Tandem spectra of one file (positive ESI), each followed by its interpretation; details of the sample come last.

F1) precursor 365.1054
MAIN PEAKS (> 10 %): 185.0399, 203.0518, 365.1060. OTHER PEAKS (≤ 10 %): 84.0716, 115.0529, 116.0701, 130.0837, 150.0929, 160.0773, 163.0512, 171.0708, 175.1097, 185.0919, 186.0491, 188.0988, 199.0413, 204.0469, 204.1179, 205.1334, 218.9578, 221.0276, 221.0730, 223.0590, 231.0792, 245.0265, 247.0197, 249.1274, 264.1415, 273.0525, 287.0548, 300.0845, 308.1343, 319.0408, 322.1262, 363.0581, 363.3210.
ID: Ion formula C12H22NaO11+; adduct and structure open. A better scan would help confirm this. Confidence 0.97. tR 18 s.
Peak formulas, by exact mass: 185.0399 = C6H10NaO5+; 203.0518 = C6H12NaO6+; 365.1060 = C12H22NaO11+ (precursor)

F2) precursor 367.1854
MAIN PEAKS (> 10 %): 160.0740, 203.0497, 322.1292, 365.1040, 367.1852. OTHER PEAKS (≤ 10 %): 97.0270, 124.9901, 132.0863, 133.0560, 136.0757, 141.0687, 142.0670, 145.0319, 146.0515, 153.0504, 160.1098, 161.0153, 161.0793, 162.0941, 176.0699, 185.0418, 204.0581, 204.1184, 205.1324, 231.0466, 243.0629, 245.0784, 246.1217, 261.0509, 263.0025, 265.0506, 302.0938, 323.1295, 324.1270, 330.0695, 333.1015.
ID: C18H27N2O6+; most likely C18H26N2O6 as [M+H]+. No structure assigned. tR 20 s.

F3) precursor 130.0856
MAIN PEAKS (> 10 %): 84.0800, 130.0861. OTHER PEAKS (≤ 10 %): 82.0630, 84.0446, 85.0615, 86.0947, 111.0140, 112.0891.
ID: C6H12NO2+; most likely C6H11NO2 as [M+H]+. No structure assigned. Likely class: Carboxylic acids and derivatives. Confidence 0.86. tR 20 s.
Chance of each structure for C6H11NO2 [M+H]+: Pipecolic acid, O=C(O)C1CCCCN1 (0.26); cycloleucine, NC1(C(=O)O)CCCC1 (0.08); N-Methyl-L-proline, CN1CCCC1C(=O)O (0.03); other (0.63)
Peak formulas, by exact mass: 84.0446 = C4H6NO+ (loss of C2H6O); 84.0800 = C5H10N+ (loss of CH2O2); 86.0947 = C5H12N+ (loss of CO2); 130.0861 = C6H12NO2+ (precursor)

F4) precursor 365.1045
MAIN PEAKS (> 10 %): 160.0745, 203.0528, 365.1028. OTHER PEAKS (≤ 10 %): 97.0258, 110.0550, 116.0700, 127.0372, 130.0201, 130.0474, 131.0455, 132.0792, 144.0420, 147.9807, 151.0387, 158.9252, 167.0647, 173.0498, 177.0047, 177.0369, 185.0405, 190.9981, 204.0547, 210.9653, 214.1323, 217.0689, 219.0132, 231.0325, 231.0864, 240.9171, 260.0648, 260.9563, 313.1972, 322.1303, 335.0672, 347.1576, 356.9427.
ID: Tentative composition C12H22NaO11+. A better scan would help confirm this. tR 21 s.

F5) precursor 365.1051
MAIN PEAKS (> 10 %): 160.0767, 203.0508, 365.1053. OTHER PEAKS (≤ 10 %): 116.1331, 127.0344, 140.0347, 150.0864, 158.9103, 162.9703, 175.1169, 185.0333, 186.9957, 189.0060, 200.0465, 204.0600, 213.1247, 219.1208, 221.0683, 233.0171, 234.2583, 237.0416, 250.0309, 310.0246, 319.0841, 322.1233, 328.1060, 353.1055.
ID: Ion formula C12H22NaO11+; adduct and structure open. A better scan would help confirm this. tR 24 s.

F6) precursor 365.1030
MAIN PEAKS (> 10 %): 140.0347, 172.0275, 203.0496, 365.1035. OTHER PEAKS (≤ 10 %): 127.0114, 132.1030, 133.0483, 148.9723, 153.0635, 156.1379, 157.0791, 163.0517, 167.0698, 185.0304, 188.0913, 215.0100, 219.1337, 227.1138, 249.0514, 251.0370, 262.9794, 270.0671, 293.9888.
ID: Ion formula C12H22NaO11+; adduct and structure open. A better scan would help confirm this. tR 25 s.

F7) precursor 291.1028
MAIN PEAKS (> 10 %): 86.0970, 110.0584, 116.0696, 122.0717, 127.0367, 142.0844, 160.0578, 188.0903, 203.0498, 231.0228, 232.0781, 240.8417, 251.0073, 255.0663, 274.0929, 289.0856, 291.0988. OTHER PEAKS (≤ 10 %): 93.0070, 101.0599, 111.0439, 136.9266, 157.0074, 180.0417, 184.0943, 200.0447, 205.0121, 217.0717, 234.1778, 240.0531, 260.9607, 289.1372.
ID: By mass alone: 116.0696 C5H10NO2+, 86.0970 C5H12N+. Commonly read as 86.0970 (leucine or isoleucine immonium), though other structures fit. tR 26 s.

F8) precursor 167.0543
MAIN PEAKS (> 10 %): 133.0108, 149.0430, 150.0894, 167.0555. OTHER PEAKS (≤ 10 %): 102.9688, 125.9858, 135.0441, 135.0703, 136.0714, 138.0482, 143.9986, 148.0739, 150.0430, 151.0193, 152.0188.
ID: Tentative composition C5H11O6+. A better scan would help confirm this. tR 29 s.

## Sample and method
Organism or sample type: Citrus sinensis
Acquired on: maXis 4G
Sample metadata: extract: ethanol (100%); material: leaf
Data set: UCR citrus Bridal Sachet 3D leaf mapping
